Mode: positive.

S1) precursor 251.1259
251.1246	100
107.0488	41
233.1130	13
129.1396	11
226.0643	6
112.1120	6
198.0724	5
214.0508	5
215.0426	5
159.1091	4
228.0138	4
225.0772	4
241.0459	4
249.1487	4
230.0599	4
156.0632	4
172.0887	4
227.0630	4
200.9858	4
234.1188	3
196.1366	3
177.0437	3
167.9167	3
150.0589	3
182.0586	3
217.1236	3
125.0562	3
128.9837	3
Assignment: Best ion formula, uncertain: C12H20NaO4+. tR 2.3 min.

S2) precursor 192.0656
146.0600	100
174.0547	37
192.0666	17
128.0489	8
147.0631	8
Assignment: Likely (2-oxo-2,3-dihydro-1H-indol-3-yl)acetic acid, O=C(O)CC1C(O)=Nc2ccccc21 (C10H9NO3, [M+H]+). Class: Indoles and derivatives. Confidence 0.78. tR 2.2 min.
Peak assignments: 128.0489 C9H6N+ (CH2O2 + H2O lost); 146.0600 C9H8NO+ (CH2O2 lost); 174.0547 C10H8NO2+ (H2O lost); 192.0666 precursor
Ranked candidates for C10H9NO3 [M+H]+: (2-oxo-2,3-dihydro-1H-indol-3-yl)acetic acid, O=C(O)CC1C(O)=Nc2ccccc21, p=78%; 4-hydroxy-1,2-dihydroquinoline-2-carboxylic acid, O=C(O)C1C=C(O)c2ccccc2N1, p=3%; not listed, p=19%

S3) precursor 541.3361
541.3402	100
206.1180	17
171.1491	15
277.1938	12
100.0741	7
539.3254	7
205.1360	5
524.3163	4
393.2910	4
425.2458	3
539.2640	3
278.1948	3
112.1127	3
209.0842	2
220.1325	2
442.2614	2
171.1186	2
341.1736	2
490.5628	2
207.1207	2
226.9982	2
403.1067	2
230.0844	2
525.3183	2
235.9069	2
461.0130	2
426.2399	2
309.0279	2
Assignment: Best ion formula, uncertain: C30H45N4O5+. A better scan would help confirm this. Confidence 0.70. tR 2.7 min.
Peak assignments: 112.1127 C7H14N+; 171.1491 C9H19N2O+; 206.1180 C12H16NO2+; 220.1325 C13H18NO2+; 277.1938 C21H25+; 341.1736 C21H25O4+; 393.2910 C26H37N2O+; 425.2458 C25H33N2O4+; 524.3163 C30H42N3O5+ (NH3 lost); 541.3402 precursor

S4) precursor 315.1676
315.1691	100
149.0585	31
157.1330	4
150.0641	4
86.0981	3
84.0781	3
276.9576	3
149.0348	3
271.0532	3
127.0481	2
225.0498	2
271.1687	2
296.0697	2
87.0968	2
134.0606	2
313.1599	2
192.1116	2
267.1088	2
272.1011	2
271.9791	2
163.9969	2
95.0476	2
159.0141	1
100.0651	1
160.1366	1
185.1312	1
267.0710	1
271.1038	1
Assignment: C16H24N2NaO3+; most likely C16H24N2O3 as [M+Na]+. No structure assigned. A better scan would help confirm this. Confidence 0.78. tR 2.6 min.
Peak assignments: 95.0476 C4H8NaO+; 127.0481 C3H8N2NaO2+; 134.0606 C8H8NO+; 149.0348 C7H5N2O2+; 157.1330 C8H17N2O+; 271.1038 C13H16N2NaO3+ (C3H8 lost); 315.1691 precursor

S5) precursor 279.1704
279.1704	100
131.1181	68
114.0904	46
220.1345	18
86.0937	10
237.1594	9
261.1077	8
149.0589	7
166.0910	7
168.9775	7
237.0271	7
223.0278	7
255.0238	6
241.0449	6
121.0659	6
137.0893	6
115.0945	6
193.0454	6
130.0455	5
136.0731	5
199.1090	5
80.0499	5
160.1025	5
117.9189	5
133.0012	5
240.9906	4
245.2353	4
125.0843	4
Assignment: C15H23N2O3+; most likely C15H22N2O3 as [M+H]+. No structure assigned. Confidence 0.85. tR 2.4 min.
Peak assignments: 80.0499 C5H6N+; 114.0904 C6H12NO+; 121.0659 C8H9O+; 131.1181 C6H15N2O+; 149.0589 C9H9O2+; 199.1090 C9H15N2O3+ (C6H8 lost); 220.1345 C13H18NO2+ (C2H5NO lost); 237.1594 C13H21N2O2+ (C2H2O lost); 279.1704 precursor
Ranked candidates for C15H22N2O3 [M+H]+: CC(=O)NCCCCNC(=O)CCc1ccc(O)cc1 (in silico), p=11%; N-(4-acetamidobutyl)-2-(4-methoxyphenyl)acetamide, COc1ccc(CC(=O)NCCCCNC(C)=O)cc1, p=4%; not listed, p=85%

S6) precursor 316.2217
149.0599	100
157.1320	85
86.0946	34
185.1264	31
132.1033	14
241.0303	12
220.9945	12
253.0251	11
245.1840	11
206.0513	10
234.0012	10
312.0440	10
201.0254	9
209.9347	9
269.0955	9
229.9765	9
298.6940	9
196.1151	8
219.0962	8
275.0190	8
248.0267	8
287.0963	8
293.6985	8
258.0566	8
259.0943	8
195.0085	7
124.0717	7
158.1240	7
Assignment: Best ion formula, uncertain: C15H30N3O4+. A better scan would help confirm this. tR 2.6 min.

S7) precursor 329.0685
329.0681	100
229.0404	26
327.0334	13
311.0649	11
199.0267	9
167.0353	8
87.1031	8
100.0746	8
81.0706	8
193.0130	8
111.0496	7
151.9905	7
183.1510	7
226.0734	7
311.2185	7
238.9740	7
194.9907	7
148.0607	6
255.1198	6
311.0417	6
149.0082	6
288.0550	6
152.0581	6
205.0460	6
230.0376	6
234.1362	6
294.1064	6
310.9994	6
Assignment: Fragments with one fitting formula: 81.0706 C6H9+. tR 2.7 min.

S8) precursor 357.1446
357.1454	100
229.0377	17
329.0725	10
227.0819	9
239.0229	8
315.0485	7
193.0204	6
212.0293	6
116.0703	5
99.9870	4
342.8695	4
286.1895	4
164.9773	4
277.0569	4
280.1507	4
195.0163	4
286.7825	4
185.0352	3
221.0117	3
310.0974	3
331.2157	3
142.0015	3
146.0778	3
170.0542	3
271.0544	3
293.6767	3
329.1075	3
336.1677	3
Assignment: Best ion formula, uncertain: C19H21N2O5+. A better scan would help confirm this. tR 2.7 min.

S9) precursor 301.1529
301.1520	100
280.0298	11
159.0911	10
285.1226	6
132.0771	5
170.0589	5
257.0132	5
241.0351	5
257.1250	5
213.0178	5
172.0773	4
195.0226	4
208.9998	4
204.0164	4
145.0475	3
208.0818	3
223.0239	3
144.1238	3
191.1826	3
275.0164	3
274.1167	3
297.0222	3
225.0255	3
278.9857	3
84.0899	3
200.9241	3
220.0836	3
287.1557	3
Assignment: Fragments with one fitting formula: 144.1238 C5H14N5+. tR 2.4 min.

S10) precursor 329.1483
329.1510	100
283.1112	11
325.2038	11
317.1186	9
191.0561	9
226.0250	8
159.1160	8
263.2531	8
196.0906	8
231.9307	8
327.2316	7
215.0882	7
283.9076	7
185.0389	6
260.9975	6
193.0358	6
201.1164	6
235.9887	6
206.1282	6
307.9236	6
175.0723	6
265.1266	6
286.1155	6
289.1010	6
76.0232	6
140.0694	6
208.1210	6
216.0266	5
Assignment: Best ion formula, uncertain: C18H21N2O4+. A better scan would help confirm this. tR 2.8 min.

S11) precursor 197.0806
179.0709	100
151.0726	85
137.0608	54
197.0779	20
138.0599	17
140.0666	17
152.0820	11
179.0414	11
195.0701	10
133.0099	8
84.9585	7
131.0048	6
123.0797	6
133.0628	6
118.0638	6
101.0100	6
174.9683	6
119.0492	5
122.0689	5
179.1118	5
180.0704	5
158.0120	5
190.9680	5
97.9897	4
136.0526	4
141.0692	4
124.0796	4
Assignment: C10H13O4+; most likely C10H12O4 as [M+H]+. No structure assigned. Confidence 0.90. tR 2.6 min.
Peak assignments: 119.0492 C8H7O+ (C2H6O3 lost); 123.0797 C8H11O+ (C2H2O3 lost); 137.0608 C8H9O2+ (C2H4O2 lost); 179.0709 C10H11O3+ (H2O lost)
Ranked candidates for C10H12O4 [M+H]+: Xanthoxylin, COc1cc(O)c(C(C)=O)c(OC)c1, p=36%; not listed, p=64%

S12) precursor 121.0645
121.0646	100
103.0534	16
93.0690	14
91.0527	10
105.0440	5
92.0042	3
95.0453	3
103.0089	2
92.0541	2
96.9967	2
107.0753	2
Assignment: Best ion formula, uncertain: C8H9O+. A better scan would help confirm this. Confidence 0.80. tR 2.4 min.
Peak assignments: 93.0690 C7H9+ (CO lost); 103.0534 C8H7+ (H2O lost); 121.0646 precursor

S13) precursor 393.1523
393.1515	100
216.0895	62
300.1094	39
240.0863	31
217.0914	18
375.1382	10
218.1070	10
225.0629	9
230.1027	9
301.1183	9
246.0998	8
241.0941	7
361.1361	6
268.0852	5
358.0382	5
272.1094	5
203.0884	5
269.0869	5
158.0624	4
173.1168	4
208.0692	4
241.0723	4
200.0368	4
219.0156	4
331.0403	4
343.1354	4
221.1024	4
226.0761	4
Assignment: [M+H]+ of C16H20N6O6; best candidate, uncertain: COC(=O)NC(C(=O)OC)C(O)Cc1c(C)nc2n(C)c3nc[nH]c3c(=O)n12. Confidence 0.52. tR 2.3 min.
Peak assignments: 173.1168 C9H17O3+; 225.0629 C8H9N4O4+; 241.0941 C9H13N4O4+; 246.0998 C11H12N5O2+; 269.0869 C10H13N4O5+; 300.1094 C14H14N5O3+ (C2H7NO3 lost); 343.1354 C12H19N6O6+ (C4H2 lost); 393.1515 precursor
Ranked candidates for C16H20N6O6 [M+H]+: COC(=O)NC(C(=O)OC)C(O)Cc1c(C)nc2n(C)c3nc[nH]c3c(=O)n12, p=52%; not listed, p=48%

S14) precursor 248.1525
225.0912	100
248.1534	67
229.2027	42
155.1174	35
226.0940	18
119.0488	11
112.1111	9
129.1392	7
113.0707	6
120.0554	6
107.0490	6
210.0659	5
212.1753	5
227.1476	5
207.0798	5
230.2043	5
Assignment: Fragments with one fitting formula: 129.1392 C7H17N2+, 113.0707 C5H9N2O+, 112.1111 C7H14N+. tR 2.3 min.

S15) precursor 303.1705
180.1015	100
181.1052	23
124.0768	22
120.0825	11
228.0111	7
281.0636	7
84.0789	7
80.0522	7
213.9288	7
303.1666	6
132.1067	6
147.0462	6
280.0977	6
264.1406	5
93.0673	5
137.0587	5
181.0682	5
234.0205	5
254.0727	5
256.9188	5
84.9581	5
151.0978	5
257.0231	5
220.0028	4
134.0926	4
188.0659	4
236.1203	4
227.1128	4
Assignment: Best ion formula, uncertain: C17H23N2O3+. Confidence 0.65. tR 2.6 min.
Peak assignments: 124.0768 C7H10NO+; 137.0587 C8H9O2+; 180.1015 C10H14NO2+

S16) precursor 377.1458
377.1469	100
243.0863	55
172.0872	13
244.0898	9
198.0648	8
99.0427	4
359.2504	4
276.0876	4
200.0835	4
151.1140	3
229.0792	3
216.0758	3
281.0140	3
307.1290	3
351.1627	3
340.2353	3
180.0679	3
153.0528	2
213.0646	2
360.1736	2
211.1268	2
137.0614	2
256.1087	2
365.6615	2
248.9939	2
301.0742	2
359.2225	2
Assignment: [M+H]+ of C17H20N4O6; best candidate, uncertain: Riboflavin, Cc1cc2nc3c(=O)[nH]c(=O)nc-3n(CC(O)C(O)C(O)CO)c2cc1C. Class: Pteridines and derivatives. Confidence 0.56. tR 2.3 min.
Peak assignments: 172.0872 C10H10N3+; 198.0648 C11H8N3O+; 213.0646 C12H9N2O2+; 216.0758 C11H10N3O2+; 256.1087 C14H14N3O2+; 276.0876 C14H14NO5+; 307.1290 C15H19N2O5+ (C2H2N2O lost); 377.1469 precursor
Ranked candidates for C17H20N4O6 [M+H]+: Riboflavin, Cc1cc2nc3c(=O)[nH]c(=O)nc-3n(CC(O)C(O)C(O)CO)c2cc1C, p=56%; Cc1ccc2c(nc3c(=O)[nH]c(=O)nc-3n2CC(O)C(O)C(O)CO)c1C, p=8%; Cc1ccc2nc3c(=O)[nH]c(=O)nc-3n(CC(O)C(O)C(O)CO)c2c1C, p=4%; not listed, p=32%

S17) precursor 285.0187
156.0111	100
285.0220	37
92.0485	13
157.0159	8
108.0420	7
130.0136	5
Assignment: [M+H]+ of C10H9ClN4O2S; best candidate, uncertain: Sulfachloropyridazine, Nc1ccc(S(=O)(=O)Nc2ccc(Cl)nn2)cc1. Class: Benzene and substituted derivatives. A better scan would help confirm this. Confidence 0.51. tR 2.6 min.
Peak assignments: 92.0485 C6H6N+; 156.0111 C6H6NO2S+; 285.0220 precursor
Ranked candidates for C10H9ClN4O2S [M+H]+: Sulfachloropyridazine, Nc1ccc(S(=O)(=O)Nc2ccc(Cl)nn2)cc1, p=51%; Sulfaclozine, Nc1ccc(S(=O)(=O)Nc2cncc(Cl)n2)cc1, p=29%; not listed, p=20%

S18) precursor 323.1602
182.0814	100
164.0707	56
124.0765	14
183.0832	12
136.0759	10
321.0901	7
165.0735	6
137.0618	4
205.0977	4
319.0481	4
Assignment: Best ion formula, uncertain: C16H23N2O5+. Confidence 0.51. tR 2.6 min.
Peak assignments: 124.0765 C7H10NO+; 136.0759 C8H10NO+; 164.0707 C9H10NO2+; 182.0814 C9H12NO3+; 205.0977 C11H13N2O2+

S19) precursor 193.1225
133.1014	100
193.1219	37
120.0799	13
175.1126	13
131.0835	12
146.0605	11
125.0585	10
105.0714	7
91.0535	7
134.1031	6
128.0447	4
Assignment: Losses from the precursor: H2O to 175.1126, C2H4O2 to 133.1014. Ranked ion formulas (unconfirmed): C12H17O2+ 0.93. Assuming C12H17O2+: fragment formulas: 175.1126 C12H15O+, 133.1014 C10H13+, 125.0585 C7H9O2+, 91.0535 C7H7+. tR 2.3 min.

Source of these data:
Organism or sample type: Homo sapiens
Instrument: impact
Study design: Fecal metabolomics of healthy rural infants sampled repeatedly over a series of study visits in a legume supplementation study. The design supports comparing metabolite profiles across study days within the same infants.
Clinical group: healthy
Time: day 6
Extract: ethanol-water (9:1)
Material: feces
Method: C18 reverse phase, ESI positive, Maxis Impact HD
Study: Malawi Legume Study
Tags: Stool, metabolomics
Accession: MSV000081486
